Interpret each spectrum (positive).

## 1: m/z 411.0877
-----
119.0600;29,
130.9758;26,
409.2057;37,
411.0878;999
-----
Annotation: Reads as inorganic or metal-containing ion. A better scan would help confirm this. Elutes at 319 s.

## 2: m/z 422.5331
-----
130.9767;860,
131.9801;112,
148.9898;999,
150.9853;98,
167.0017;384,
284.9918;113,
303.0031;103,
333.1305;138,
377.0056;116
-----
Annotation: Reads as inorganic or metal-containing ion. Elutes at 323 s.

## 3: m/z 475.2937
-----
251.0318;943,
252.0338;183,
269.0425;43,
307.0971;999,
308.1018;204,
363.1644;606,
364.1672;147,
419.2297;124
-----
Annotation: Ion formula probably C26H35N8O+. Another ion of the same compound would help confirm this. Some main peaks are unassigned, so the spectrum may be mixed. Elutes at 344 s.

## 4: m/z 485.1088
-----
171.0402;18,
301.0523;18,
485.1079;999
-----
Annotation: Reads as siloxane background ion. A better scan would help confirm this. Elutes at 345 s.

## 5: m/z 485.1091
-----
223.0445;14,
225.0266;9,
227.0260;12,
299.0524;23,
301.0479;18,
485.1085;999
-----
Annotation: Reads as siloxane background ion. A better scan would help confirm this. Elutes at 348 s.

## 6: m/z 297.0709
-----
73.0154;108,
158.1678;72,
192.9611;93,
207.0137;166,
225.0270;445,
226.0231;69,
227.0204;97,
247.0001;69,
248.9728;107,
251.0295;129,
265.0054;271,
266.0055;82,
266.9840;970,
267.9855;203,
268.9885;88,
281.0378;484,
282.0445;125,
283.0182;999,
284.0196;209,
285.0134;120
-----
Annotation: Reads as metal adduct ion. Elutes at 349 s.

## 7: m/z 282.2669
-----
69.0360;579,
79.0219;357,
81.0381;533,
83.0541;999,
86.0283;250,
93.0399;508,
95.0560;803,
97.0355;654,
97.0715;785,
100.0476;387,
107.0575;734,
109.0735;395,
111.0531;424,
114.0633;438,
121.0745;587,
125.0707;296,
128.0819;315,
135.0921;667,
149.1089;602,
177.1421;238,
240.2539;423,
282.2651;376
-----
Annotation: Not annotated. Elutes at 360 s.

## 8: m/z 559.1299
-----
223.0468;23,
224.0466;5,
225.0279;13,
225.0439;12,
226.0278;10,
227.0240;13,
284.9990;8,
286.9938;11,
299.0500;9,
300.0510;9,
301.0488;18,
355.0632;9,
356.0591;8,
357.0591;27 <C22H13O3S+>,
559.1295;999 <C26H25ClN6NaO3S+ precursor>
-----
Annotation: Ion formula probably C26H25ClN6NaO3S+. A better scan would help confirm this. Elutes at 373 s.
Possible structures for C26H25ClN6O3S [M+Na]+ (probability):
- N#CCCN(C1CCCC1)S(=O)(=O)c1ccc(Nc2ncc3c(n2)-c2ccc(Cl)cc2NC(=O)C3)cc1, p=0.08
- [C-]#[N+]CCN(C1CCCC1)S(=O)(=O)c1ccc(Nc2ncc3c(n2)-c2ccc(Cl)cc2NC(=O)C3)cc1, p=0.03
- other, p=0.89

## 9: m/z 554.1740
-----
73.0137;122,
207.0145;116,
223.0464;938,
224.0491;223,
225.0268;523,
226.0262;121 <C10H9ClNO3+>,
227.0222;76 <C9H8ClN2O3+>,
266.9851;193,
281.0377;205,
284.9970;525,
285.9964;150,
286.9973;100,
299.0502;915 <C14H16ClO3S+>,
300.0514;222,
301.0521;104,
355.0622;999,
356.0608;392,
357.0593;238 <C19H16ClNO2S+•>,
371.0938;210,
372.0911;88,
551.4969;70,
552.5043;79
-----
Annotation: Ion formula probably C26H29ClN7O3S+. Another ion of the same compound would help confirm this. Elutes at 374 s.

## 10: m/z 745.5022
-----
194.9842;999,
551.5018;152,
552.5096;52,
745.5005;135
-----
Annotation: Ion formula probably C38H75NaO10P+. Another ion of the same compound would help confirm this. Elutes at 401 s.

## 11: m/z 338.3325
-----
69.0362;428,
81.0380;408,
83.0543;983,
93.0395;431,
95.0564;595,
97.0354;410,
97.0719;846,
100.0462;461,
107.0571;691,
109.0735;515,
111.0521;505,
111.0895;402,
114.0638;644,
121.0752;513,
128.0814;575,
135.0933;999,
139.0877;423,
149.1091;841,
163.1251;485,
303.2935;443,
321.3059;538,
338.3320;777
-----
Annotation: Precursor loses NH3 to 321.3059. Elutes at 405 s.

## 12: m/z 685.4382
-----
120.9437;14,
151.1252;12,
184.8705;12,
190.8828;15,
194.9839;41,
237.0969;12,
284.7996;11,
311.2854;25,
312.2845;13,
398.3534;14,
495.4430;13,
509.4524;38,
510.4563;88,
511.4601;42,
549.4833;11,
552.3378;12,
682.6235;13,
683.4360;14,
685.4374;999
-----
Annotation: Ion formula probably C37H67O7P2+. A better scan would help confirm this. Elutes at 429 s.

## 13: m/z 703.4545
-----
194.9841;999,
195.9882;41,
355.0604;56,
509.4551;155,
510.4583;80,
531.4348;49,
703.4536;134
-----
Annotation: Ion formula probably C35H69NaO10P+. Elutes at 430 s.

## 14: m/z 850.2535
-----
223.0467;240 <C10H9NO5+•>,
225.0265;70,
281.0386;92,
284.9974;149,
297.0720;89,
299.0495;302,
300.0500;102,
341.0068;66,
355.0610;999,
356.0614;340,
357.0594;192 <C18H13O8+>,
358.0598;63,
359.0198;301,
360.0189;111 <C12H10NO12+>,
361.0170;70,
371.0931;316,
372.0933;119,
373.0872;98,
429.0840;201 <C24H15NO7+•>,
430.0818;110 <C13H20NO15+>,
431.0814;66 <C17H19O13+>,
445.1146;102 <C25H19NO7+•>
-----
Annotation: Ion formula probably C42H44NO18+. Another ion of the same compound would help confirm this. Elutes at 453 s.

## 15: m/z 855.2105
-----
223.0473;56,
281.0386;27,
284.9976;64,
285.9974;27,
286.9937;30,
299.0507;92,
300.0495;62,
301.0478;37 <C17H10NaO4+>,
355.0609;200,
356.0615;152,
357.0589;164 <C16H14NaO8+>,
358.0585;42,
359.0201;76,
360.0207;63,
361.0207;50,
371.0948;57 <C14H20NaO10+>,
372.0938;35,
373.0913;48 <C19H17O8+>,
429.0851;28 <C12H22NaO15+>,
430.0853;33,
431.0807;35,
855.2106;999 <C42H40NaO18+ precursor>
-----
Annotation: Ion formula probably C42H40NaO18+. A better scan would help confirm this. Elutes at 454 s.

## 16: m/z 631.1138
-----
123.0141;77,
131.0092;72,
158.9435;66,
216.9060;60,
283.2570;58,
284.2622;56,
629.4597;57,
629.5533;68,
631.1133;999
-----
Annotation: Reads as inorganic or metal-containing ion. A better scan would help confirm this. Elutes at 492 s.

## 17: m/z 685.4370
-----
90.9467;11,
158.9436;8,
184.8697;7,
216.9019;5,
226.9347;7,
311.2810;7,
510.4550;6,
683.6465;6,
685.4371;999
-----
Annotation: Composition C42H63NaO4P+; not identified further. Another ion of the same compound would help confirm this. Elutes at 500 s.

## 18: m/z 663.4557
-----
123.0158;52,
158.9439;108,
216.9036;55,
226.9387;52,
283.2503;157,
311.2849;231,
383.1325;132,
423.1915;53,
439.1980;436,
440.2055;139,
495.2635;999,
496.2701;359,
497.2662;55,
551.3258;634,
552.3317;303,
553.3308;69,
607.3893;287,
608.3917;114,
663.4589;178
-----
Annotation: [M+H]+ of C42H63O4P, probably Tris(2,4-di-tert-butylphenyl)phosphate, CC(C)(C)c1ccc(OP(=O)(Oc2ccc(C(C)(C)C)cc2C(C)(C)C)Oc2ccc(C(C)(C)C)cc2C(C)(C)C)c(C(C)(C)C)c1. Elutes at 506 s.

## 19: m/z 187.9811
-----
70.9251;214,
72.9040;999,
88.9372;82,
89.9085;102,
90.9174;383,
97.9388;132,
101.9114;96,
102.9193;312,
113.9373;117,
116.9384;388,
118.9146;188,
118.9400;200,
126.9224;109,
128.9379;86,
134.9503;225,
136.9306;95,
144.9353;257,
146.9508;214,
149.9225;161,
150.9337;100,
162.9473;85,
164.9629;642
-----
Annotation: Reads as inorganic or metal-containing ion. Elutes at 567 s.

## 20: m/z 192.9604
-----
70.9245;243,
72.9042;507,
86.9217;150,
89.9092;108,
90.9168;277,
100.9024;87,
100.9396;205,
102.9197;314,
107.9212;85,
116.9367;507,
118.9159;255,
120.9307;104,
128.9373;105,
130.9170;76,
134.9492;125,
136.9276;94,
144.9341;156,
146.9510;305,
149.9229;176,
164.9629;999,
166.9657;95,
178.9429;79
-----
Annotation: Reads as inorganic or metal-containing ion. Elutes at 570 s.

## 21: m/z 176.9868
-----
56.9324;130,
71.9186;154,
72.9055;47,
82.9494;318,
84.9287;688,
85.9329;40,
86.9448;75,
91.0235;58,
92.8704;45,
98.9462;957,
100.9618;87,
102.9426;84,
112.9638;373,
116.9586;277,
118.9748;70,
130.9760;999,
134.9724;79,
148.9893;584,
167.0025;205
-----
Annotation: Reads as inorganic or metal-containing ion. Elutes at 573 s.

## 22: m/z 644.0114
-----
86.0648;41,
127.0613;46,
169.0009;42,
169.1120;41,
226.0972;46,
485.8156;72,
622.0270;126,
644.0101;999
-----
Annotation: Reads as inorganic or metal-containing ion. A better scan would help confirm this. Elutes at 575 s.

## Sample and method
Mass spectrometer: impact HD
Run type: pooled QC
Project: Human Skin Microbiome Isolates
Keywords: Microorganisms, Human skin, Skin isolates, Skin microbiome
